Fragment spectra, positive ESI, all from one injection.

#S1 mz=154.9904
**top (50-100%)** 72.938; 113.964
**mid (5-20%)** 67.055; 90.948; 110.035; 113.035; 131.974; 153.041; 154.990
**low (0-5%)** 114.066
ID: Reads as iron adduct ion (FeC4H7N2O+). Estimated probability 0.94. tR 165 s.

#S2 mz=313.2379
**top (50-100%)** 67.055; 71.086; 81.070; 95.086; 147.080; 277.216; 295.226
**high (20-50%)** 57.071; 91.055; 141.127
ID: Small ions: 95.086 C7H11+, 91.055 C7H7+, 81.070 C6H9+, 71.086 C5H11+, 67.055 C5H7+, 57.071 C4H9+. No formula scored well. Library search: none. tR 162 s.

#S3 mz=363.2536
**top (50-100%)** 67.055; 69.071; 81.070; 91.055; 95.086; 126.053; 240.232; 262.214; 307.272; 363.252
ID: Small ions: 95.086 C7H11+, 91.055 C7H7+, 81.070 C6H9+, 69.071 C5H9+, 67.055 C5H7+. No formula scored well. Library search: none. tR 161 s.

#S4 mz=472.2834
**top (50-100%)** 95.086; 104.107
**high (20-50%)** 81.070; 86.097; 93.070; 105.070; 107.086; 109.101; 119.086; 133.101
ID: Ion formula probably C24H43NO6P+. Another ion of the same compound would help confirm this. Estimated probability 0.77. tR 163 s.
Fragment ions: 81.070 C6H9+; 86.097 C5H12N+; 93.070 C7H9+; 95.086 C7H11+; 104.107 C5H14NO+; 105.070 C8H9+; 107.086 C8H11+; 109.101 C8H13+; 119.086 C9H11+; 133.101 C10H13+

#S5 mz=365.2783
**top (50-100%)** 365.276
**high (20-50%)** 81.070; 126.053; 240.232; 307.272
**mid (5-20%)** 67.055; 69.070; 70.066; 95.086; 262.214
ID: Small ions: 95.086 C7H11+, 81.070 C6H9+, 70.066 C4H8N+, 69.070 C5H9+, 67.055 C5H7+. No formula scored well. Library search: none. tR 163 s.

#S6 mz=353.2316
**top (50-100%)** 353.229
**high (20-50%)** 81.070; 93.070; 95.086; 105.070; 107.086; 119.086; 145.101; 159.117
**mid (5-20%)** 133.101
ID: Candidate ion formulas, none certain: C20H33O5+ (score 0.89, explains 87%). Under C20H33O5+: main product ions: 159.117 C12H15+, 145.101 C11H13+, 133.101 C10H13+, 119.086 C9H11+, 107.086 C8H11+, 105.070 C8H9+, 95.086 C7H11+, 93.070 C7H9+, 81.070 C6H9+. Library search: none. tR 162 s.

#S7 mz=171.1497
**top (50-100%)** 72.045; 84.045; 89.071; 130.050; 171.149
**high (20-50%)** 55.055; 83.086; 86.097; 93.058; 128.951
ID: Ion formula probably C9H19N2O+. Estimated probability 0.57. tR 161 s.
Fragment ions: 55.055 C4H7+; 72.045 C3H6NO+; 83.086 C6H11+; 84.045 C4H6NO+; 86.097 C5H12N+; 89.071 C3H9N2O+; 93.058 C6H7N+•; 171.149 C9H19N2O+ (precursor)

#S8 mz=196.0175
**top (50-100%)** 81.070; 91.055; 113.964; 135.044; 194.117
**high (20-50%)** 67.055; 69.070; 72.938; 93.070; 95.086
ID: Likely inorganic or metal-containing ion. This scan alone may not settle the call. Estimated probability 0.78. tR 161 s.

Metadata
Source: Mus musculus
Instrument: Q Exactive Plus
Time: 10 days of treatment
Treatment: benznidazole
Health: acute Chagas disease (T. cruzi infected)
Intestine segment position: B
Material: large intestine tissue
Project: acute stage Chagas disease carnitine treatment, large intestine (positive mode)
